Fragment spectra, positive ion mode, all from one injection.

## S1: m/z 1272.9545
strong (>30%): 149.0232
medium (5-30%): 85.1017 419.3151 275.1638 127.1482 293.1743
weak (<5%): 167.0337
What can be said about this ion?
Small ions: 127.1482 C9H19+, 85.1017 C6H13+. No confident formula. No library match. tR 509 s.

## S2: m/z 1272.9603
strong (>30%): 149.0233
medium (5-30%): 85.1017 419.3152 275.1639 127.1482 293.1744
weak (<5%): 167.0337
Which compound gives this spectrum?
Small ions: 127.1482 C9H19+, 85.1017 C6H13+. No confident formula. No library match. tR 510 s.

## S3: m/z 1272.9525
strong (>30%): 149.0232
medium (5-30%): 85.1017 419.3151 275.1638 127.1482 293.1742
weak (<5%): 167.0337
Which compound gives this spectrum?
Small ions: 127.1482 C9H19+, 85.1017 C6H13+. No confident formula. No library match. tR 511 s.

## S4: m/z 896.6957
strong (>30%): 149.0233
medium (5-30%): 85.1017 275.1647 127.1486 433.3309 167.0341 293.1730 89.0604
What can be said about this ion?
Small ions: 127.1486 C9H19+, 89.0604 C4H9O2+, 85.1017 C6H13+. No confident formula. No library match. tR 525 s.

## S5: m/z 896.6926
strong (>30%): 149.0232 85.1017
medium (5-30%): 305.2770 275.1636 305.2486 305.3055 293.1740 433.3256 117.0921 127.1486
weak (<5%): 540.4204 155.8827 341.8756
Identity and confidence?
Small ions: 127.1486 C9H19+, 117.0921 C6H13O2+, 85.1017 C6H13+. No confident formula. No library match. tR 529 s.

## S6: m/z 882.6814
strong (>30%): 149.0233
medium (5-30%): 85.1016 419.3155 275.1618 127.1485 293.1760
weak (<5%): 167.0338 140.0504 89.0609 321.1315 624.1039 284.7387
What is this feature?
Ion formula probably C54H92NO8+. Another ion of the same compound would help confirm this. tR 531 s.

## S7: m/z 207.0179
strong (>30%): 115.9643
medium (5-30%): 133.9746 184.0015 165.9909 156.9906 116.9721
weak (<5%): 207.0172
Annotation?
Reads as inorganic or metal-containing ion. A better scan would help confirm this. tR 538 s.

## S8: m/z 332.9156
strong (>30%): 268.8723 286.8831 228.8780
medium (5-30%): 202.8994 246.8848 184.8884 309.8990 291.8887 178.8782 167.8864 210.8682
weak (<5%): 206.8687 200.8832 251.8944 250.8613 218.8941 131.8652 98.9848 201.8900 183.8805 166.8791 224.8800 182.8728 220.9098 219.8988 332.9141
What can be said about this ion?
Reads as inorganic or metal-containing ion. tR 538 s.

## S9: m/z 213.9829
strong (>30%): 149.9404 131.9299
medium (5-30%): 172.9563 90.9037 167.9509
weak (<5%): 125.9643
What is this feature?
Reads as inorganic or metal-containing ion. tR 544 s.

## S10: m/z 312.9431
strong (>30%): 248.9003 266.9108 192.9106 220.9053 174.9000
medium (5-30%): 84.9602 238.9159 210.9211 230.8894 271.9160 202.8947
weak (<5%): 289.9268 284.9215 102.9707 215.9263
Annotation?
Reads as inorganic or metal-containing ion. tR 545 s.

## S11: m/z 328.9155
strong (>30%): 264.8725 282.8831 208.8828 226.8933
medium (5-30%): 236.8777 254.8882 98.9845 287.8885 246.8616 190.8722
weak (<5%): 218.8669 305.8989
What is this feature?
Reads as inorganic or metal-containing ion. tR 547 s.

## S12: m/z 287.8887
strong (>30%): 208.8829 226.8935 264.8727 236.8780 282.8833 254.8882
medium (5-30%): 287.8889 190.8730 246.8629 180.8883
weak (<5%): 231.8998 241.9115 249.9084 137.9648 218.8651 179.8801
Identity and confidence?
Reads as inorganic or metal-containing ion. tR 547 s.

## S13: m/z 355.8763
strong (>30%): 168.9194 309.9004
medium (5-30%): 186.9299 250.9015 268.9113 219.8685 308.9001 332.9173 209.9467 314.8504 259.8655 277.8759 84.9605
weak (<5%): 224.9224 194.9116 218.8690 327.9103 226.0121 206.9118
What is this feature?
Reads as inorganic or metal-containing ion. tR 548 s.

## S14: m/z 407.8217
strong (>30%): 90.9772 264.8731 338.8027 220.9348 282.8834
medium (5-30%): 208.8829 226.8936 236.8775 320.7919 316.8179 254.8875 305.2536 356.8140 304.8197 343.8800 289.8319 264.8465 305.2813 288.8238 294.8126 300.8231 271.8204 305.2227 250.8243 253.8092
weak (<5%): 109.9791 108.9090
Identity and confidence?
Reads as inorganic or metal-containing ion. tR 548 s.

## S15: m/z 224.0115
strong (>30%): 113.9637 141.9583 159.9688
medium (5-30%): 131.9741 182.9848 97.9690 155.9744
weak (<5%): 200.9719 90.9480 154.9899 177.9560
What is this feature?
Reads as inorganic or metal-containing ion. tR 548 s.

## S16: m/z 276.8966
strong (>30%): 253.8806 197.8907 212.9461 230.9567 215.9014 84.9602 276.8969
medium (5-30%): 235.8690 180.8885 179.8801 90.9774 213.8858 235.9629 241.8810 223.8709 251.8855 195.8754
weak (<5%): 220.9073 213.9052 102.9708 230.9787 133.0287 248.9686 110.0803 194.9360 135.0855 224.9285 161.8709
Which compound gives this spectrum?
Reads as inorganic or metal-containing ion. tR 549 s.

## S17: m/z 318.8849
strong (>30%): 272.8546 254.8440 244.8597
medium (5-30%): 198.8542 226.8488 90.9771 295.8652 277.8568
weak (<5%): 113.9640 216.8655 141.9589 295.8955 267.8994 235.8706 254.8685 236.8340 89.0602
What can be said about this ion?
Reads as inorganic or metal-containing ion. tR 549 s.

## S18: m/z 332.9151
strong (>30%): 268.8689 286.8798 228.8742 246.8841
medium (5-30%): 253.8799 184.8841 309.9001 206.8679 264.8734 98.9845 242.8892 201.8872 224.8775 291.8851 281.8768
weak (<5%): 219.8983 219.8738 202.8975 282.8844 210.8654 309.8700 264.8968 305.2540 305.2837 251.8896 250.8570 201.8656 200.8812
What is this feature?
Reads as inorganic or metal-containing ion. tR 549 s.

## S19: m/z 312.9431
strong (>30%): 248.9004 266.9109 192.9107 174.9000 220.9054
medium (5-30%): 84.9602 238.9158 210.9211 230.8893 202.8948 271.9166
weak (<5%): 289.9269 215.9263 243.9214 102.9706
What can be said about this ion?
Reads as inorganic or metal-containing ion. tR 551 s.

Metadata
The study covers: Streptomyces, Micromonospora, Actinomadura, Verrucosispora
Instrument: Q Exactive
Medium: medium A1
Method: Q Exactive, C18, positive mode
Material: bacterial culture crude extract
Strain: PTE-019
Extract: ethyl acetate
Time: 7 days
Title: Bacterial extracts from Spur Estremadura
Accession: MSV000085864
